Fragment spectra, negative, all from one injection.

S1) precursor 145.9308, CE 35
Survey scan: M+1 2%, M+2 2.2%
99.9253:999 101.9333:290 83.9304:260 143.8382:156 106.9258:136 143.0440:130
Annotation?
Likely inorganic or metal-containing ion. A better scan would help confirm this. Confidence 0.78. Retention 3.9 min.

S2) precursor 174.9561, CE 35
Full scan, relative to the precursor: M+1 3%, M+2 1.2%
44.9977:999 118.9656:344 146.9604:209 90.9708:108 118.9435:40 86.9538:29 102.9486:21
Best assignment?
Likely inorganic or metal-containing ion. Confidence 0.80. Retention 3.9 min.

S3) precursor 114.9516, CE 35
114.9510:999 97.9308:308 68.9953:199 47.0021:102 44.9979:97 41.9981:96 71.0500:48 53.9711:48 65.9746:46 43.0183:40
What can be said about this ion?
No formula scored well. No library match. Retention 3.9 min.

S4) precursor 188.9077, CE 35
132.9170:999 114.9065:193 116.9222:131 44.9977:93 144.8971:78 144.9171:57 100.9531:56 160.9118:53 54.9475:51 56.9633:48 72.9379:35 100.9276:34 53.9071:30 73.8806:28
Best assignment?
Likely inorganic or metal-containing ion. Confidence 0.80. Retention 3.9 min.

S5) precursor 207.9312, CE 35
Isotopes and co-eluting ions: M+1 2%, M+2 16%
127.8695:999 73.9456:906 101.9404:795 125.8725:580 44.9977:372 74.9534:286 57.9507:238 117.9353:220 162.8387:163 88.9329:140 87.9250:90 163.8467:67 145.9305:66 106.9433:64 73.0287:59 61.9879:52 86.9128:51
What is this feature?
Likely inorganic or metal-containing ion. Confidence 0.80. Retention 3.9 min.

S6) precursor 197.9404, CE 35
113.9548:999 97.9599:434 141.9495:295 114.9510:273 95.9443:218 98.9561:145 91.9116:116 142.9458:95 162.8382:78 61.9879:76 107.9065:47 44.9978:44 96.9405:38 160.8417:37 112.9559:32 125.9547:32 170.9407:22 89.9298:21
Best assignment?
Likely inorganic or metal-containing ion. Confidence 0.80. Retention 3.9 min.

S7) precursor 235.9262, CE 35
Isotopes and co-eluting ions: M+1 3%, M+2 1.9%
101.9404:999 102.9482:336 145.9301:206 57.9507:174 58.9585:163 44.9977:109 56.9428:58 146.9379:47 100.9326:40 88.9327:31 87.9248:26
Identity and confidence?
Likely inorganic or metal-containing ion. Confidence 0.80. Retention 3.9 min.

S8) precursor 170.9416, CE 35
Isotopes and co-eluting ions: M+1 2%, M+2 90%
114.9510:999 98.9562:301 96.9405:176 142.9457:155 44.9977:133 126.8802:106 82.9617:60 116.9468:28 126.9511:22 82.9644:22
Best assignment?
Likely inorganic or metal-containing ion. Confidence 0.80. Retention 3.9 min.

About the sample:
Organism or sample type: Homo sapiens
MS platform: Thermo Orbitrap Fusion Lumos Tribrid
Preparation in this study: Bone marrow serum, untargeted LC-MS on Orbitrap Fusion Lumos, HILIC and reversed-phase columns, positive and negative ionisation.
Method: reversed-phase negative
Time: day 28 after CAR T infusion
Material: bone marrow serum
Clinical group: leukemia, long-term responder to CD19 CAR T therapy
Treatment: CD19 CAR T cell therapy
Dataset: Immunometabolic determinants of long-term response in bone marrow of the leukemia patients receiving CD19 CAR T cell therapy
